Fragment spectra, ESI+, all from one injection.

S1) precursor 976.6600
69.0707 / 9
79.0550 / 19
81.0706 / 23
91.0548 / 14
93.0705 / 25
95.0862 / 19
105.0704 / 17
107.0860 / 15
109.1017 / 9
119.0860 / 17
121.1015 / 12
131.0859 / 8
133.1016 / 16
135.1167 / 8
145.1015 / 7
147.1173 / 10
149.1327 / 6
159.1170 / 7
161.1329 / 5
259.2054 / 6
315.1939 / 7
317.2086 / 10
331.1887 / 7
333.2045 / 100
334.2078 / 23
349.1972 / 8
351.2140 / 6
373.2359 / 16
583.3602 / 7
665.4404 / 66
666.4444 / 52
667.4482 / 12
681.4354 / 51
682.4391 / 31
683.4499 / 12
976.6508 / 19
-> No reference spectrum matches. No formula scored well. Fragments with one fitting formula: 161.1329 C12H17+, 159.1170 C12H15+, 149.1327 C11H17+, 147.1173 C11H15+, 145.1015 C11H13+, 135.1167 C10H15+, 133.1016 C10H13+, 131.0859 C10H11+, 119.0860 C9H11+, 109.1017 C8H13+, 107.0860 C8H11+, 105.0704 C8H9+, 95.0862 C7H11+, 93.0705 C7H9+, 91.0548 C7H7+. RT 493 s.

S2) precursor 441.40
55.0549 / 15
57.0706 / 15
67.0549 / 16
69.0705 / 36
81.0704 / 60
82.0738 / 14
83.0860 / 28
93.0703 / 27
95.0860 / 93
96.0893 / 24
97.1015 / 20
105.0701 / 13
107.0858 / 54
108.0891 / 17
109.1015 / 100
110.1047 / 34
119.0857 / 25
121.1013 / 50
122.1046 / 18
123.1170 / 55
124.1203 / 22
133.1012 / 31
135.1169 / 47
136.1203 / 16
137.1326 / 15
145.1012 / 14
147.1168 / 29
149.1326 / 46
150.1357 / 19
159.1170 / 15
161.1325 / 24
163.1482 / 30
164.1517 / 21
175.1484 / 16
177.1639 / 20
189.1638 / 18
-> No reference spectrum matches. No formula scored well. Fragments with one fitting formula: 163.1482 C12H19+, 161.1325 C12H17+, 159.1170 C12H15+, 149.1326 C11H17+, 147.1168 C11H15+, 145.1012 C11H13+, 137.1326 C10H17+, 135.1169 C10H15+, 133.1012 C10H13+, 123.1170 C9H15+, 119.0857 C9H11+, 109.1015 C8H13+, 107.0858 C8H11+, 105.0701 C8H9+, 97.1015 C7H13+, 95.0860 C7H11+, 93.0703 C7H9+, 83.0860 C6H11+, 81.0704 C6H9+, 69.0705 C5H9+. RT 493 s.

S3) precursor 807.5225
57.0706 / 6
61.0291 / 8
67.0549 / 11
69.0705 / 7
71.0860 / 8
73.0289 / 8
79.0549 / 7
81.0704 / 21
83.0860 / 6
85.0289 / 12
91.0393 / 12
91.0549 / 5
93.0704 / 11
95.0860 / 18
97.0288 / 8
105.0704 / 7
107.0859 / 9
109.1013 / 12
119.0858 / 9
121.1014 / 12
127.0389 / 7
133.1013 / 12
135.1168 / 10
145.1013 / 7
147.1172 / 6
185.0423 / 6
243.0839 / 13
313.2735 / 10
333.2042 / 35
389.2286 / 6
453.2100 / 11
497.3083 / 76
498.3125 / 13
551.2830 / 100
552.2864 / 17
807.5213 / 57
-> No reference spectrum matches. No formula scored well. Fragments with one fitting formula: 147.1172 C11H15+, 145.1013 C11H13+, 135.1168 C10H15+, 133.1013 C10H13+, 127.0389 C6H7O3+, 119.0858 C9H11+, 109.1013 C8H13+, 107.0859 C8H11+, 105.0704 C8H9+, 97.0288 C5H5O2+, 95.0860 C7H11+, 93.0704 C7H9+, 91.0549 C7H7+, 91.0393 C3H7O3+, 85.0289 C4H5O2+, 83.0860 C6H11+, 81.0704 C6H9+, 73.0289 C3H5O2+, 71.0860 C5H11+. RT 493 s.

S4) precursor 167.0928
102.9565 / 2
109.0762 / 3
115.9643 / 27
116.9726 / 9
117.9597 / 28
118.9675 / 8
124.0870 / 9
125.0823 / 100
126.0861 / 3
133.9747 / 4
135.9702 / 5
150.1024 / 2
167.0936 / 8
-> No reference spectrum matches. No formula scored well. Fragments with one fitting formula: 125.0823 C5H9N4+, 124.0870 C6H10N3+. RT 495 s.

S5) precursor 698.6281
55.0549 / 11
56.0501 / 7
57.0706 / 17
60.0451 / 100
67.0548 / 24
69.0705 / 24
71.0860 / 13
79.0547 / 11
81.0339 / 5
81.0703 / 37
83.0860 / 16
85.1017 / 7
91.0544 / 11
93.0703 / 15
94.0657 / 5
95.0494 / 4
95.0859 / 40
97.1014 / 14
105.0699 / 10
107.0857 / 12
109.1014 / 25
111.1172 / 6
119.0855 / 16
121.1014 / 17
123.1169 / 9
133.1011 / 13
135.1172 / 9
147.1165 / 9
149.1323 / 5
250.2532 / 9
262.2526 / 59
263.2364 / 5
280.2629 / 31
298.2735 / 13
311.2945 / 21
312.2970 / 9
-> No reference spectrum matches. No formula scored well. Fragments with one fitting formula: 147.1165 C11H15+, 135.1172 C10H15+, 133.1011 C10H13+, 123.1169 C9H15+, 119.0855 C9H11+, 111.1172 C8H15+, 109.1014 C8H13+, 107.0857 C8H11+, 105.0699 C8H9+, 97.1014 C7H13+, 95.0859 C7H11+, 93.0703 C7H9+, 91.0544 C7H7+, 85.1017 C6H13+, 83.0860 C6H11+, 81.0703 C6H9+, 81.0339 C5H5O+, 79.0547 C6H7+, 71.0860 C5H11+, 69.0705 C5H9+, 67.0548 C5H7+. RT 496 s.

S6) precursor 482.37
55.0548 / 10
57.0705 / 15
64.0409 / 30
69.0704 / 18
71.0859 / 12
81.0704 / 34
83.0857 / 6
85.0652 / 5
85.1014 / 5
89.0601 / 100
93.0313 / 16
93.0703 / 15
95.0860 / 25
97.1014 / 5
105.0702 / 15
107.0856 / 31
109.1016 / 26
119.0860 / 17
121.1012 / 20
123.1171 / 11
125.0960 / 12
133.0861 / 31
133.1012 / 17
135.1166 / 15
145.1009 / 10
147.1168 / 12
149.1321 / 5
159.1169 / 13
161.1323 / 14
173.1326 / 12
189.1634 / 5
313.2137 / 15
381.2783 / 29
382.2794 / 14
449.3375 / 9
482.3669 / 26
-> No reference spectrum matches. No formula scored well. Fragments with one fitting formula: 173.1326 C13H17+, 161.1323 C12H17+, 159.1169 C12H15+, 147.1168 C11H15+, 145.1009 C11H13+, 135.1166 C10H15+, 133.1012 C10H13+, 133.0861 C6H13O3+, 125.0960 C8H13O+, 123.1171 C9H15+, 119.0860 C9H11+, 109.1016 C8H13+, 107.0856 C8H11+, 105.0702 C8H9+, 97.1014 C7H13+, 95.0860 C7H11+, 93.0703 C7H9+, 89.0601 C4H9O2+, 83.0857 C6H11+, 81.0704 C6H9+, 71.0859 C5H11+, 69.0704 C5H9+, 57.0705 C4H9+, 55.0548 C4H7+. RT 496 s.

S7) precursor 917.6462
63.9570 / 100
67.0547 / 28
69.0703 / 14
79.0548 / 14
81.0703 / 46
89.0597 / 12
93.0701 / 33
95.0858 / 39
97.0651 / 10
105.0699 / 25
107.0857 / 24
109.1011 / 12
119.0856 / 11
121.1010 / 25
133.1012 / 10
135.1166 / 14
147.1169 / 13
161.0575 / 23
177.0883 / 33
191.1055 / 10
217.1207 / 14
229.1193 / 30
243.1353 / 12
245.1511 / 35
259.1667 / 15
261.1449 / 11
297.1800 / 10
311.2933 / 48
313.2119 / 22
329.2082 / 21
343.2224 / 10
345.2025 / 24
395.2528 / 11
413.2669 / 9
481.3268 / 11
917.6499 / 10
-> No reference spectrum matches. No formula scored well. Fragments with one fitting formula: 147.1169 C11H15+, 135.1166 C10H15+, 133.1012 C10H13+, 119.0856 C9H11+, 109.1011 C8H13+, 107.0857 C8H11+, 105.0699 C8H9+, 97.0651 C6H9O+, 95.0858 C7H11+, 93.0701 C7H9+, 89.0597 C4H9O2+, 81.0703 C6H9+, 79.0548 C6H7+, 69.0703 C5H9+, 67.0547 C5H7+. RT 498 s.

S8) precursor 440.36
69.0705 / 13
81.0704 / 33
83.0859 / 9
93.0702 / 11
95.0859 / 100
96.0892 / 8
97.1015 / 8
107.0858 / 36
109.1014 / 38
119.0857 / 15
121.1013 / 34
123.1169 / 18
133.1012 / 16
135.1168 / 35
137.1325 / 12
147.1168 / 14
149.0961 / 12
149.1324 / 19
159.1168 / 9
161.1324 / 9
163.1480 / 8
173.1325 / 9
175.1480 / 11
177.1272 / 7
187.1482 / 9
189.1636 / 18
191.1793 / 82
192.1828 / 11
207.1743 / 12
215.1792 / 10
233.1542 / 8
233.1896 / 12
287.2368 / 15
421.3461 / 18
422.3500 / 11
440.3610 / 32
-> Likely formula C30H46O2 ([M+H]+, ion C30H47O2+). What was isolated is the M+1 isotope of that ion. RT 499 s.

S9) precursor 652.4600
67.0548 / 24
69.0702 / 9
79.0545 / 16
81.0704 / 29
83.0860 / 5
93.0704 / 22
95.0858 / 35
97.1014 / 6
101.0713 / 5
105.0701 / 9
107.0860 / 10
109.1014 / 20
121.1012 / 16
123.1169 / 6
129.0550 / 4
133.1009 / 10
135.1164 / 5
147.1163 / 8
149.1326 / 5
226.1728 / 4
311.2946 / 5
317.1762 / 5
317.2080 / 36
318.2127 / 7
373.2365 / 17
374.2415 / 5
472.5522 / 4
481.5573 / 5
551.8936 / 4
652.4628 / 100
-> Ion formula probably C39H64NaO6+. What was isolated is the M+1 isotope of that ion. RT 502 s.

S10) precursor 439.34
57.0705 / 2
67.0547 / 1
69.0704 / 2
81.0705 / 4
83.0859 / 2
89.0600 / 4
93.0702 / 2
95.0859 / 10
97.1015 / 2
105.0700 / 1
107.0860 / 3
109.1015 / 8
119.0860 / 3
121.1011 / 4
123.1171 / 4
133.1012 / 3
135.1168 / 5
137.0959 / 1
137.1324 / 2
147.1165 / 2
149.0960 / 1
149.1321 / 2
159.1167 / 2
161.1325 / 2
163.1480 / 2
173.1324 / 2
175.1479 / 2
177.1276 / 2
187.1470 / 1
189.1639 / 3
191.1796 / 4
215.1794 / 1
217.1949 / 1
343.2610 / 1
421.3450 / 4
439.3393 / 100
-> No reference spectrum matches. No formula scored well. Fragments with one fitting formula: 173.1324 C13H17+, 163.1480 C12H19+, 161.1325 C12H17+, 159.1167 C12H15+, 149.0960 C10H13O+, 147.1165 C11H15+, 137.1324 C10H17+, 137.0959 C9H13O+, 135.1168 C10H15+, 133.1012 C10H13+, 123.1171 C9H15+, 119.0860 C9H11+, 109.1015 C8H13+, 107.0860 C8H11+, 105.0700 C8H9+, 97.1015 C7H13+, 95.0859 C7H11+, 93.0702 C7H9+, 89.0600 C4H9O2+, 83.0859 C6H11+, 81.0705 C6H9+, 69.0704 C5H9+, 67.0547 C5H7+, 57.0705 C4H9+. RT 502 s.

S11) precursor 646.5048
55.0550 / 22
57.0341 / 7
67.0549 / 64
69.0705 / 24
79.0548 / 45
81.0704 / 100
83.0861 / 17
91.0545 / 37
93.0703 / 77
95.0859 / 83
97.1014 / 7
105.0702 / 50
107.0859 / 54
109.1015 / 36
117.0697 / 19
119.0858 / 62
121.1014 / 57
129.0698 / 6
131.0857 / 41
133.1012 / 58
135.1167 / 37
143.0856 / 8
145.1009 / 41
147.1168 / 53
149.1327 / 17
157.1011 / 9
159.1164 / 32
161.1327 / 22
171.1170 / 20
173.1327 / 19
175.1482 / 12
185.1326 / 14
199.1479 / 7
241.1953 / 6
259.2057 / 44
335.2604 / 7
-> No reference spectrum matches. No formula scored well. Fragments with one fitting formula: 173.1327 C13H17+, 171.1170 C13H15+, 161.1327 C12H17+, 157.1011 C12H13+, 149.1327 C11H17+, 147.1168 C11H15+, 145.1009 C11H13+, 143.0856 C11H11+, 135.1167 C10H15+, 133.1012 C10H13+, 131.0857 C10H11+, 129.0698 C10H9+, 119.0858 C9H11+, 117.0697 C9H9+, 109.1015 C8H13+, 107.0859 C8H11+, 105.0702 C8H9+, 97.1014 C7H13+, 95.0859 C7H11+, 93.0703 C7H9+, 91.0545 C7H7+, 83.0861 C6H11+, 81.0704 C6H9+, 79.0548 C6H7+, 69.0705 C5H9+, 67.0549 C5H7+, 57.0341 C3H5O+. RT 503 s.

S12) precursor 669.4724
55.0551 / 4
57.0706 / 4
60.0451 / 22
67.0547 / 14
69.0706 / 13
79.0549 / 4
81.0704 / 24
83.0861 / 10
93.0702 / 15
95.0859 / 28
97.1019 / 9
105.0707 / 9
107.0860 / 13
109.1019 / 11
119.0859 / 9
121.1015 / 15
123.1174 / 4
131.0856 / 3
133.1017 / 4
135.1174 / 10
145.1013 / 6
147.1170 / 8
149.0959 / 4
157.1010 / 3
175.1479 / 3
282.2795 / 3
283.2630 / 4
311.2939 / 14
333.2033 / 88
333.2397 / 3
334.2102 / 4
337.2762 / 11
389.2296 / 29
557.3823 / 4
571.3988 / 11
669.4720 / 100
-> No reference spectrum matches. No formula scored well. Fragments with one fitting formula: 147.1170 C11H15+, 145.1013 C11H13+, 135.1174 C10H15+, 119.0859 C9H11+, 107.0860 C8H11+, 95.0859 C7H11+, 93.0702 C7H9+, 83.0861 C6H11+, 81.0704 C6H9+, 67.0547 C5H7+. RT 503 s.

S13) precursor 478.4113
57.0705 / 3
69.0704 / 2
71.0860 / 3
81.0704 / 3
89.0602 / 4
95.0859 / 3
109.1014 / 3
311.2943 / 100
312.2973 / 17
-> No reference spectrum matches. No formula scored well. RT 503 s.

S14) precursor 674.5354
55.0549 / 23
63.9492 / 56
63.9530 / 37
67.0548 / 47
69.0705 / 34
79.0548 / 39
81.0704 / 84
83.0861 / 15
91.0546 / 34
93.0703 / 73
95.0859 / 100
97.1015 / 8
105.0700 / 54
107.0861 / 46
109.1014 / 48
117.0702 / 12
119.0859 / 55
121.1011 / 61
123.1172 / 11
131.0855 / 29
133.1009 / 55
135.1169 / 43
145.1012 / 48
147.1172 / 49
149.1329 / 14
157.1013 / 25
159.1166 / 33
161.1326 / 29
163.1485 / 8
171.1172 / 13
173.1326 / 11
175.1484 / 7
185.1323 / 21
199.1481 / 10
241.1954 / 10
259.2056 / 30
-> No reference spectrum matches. No formula scored well. Fragments with one fitting formula: 173.1326 C13H17+, 171.1172 C13H15+, 163.1485 C12H19+, 161.1326 C12H17+, 159.1166 C12H15+, 157.1013 C12H13+, 149.1329 C11H17+, 147.1172 C11H15+, 145.1012 C11H13+, 135.1169 C10H15+, 133.1009 C10H13+, 131.0855 C10H11+, 123.1172 C9H15+, 119.0859 C9H11+, 117.0702 C9H9+, 109.1014 C8H13+, 107.0861 C8H11+, 105.0700 C8H9+, 97.1015 C7H13+, 95.0859 C7H11+, 93.0703 C7H9+, 91.0546 C7H7+, 83.0861 C6H11+, 81.0704 C6H9+, 79.0548 C6H7+, 69.0705 C5H9+, 67.0548 C5H7+. RT 503 s.

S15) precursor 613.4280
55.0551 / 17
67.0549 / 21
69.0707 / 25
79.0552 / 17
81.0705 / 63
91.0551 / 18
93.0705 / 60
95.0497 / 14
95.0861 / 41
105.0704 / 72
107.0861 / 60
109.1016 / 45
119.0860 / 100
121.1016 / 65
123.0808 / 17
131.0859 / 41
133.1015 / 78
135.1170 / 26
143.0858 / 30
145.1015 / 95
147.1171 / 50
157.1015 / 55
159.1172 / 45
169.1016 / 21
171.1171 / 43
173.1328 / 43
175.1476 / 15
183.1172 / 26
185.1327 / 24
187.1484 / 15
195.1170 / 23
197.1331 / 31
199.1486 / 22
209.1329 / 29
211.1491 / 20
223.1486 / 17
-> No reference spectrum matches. No formula scored well. Fragments with one fitting formula: 173.1328 C13H17+, 171.1171 C13H15+, 169.1016 C13H13+, 159.1172 C12H15+, 157.1015 C12H13+, 147.1171 C11H15+, 145.1015 C11H13+, 143.0858 C11H11+, 135.1170 C10H15+, 133.1015 C10H13+, 131.0859 C10H11+, 123.0808 C8H11O+, 119.0860 C9H11+, 109.1016 C8H13+, 107.0861 C8H11+, 105.0704 C8H9+, 95.0861 C7H11+, 95.0497 C6H7O+, 93.0705 C7H9+. RT 505 s.

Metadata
Sample origin: Euphorbiaceae
MS platform: Q-Exactive Plus
Preparation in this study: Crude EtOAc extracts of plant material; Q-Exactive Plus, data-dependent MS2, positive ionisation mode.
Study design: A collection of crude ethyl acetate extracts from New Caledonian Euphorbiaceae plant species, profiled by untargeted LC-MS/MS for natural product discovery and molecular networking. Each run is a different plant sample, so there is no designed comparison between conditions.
Extract: ethyl acetate
Setting: New Caledonia
Material: plant crude extract
Method: Q-Exactive Plus, ddMS2, positive mode
Data set: New Caledonian Euphorbiaceae part1
MassIVE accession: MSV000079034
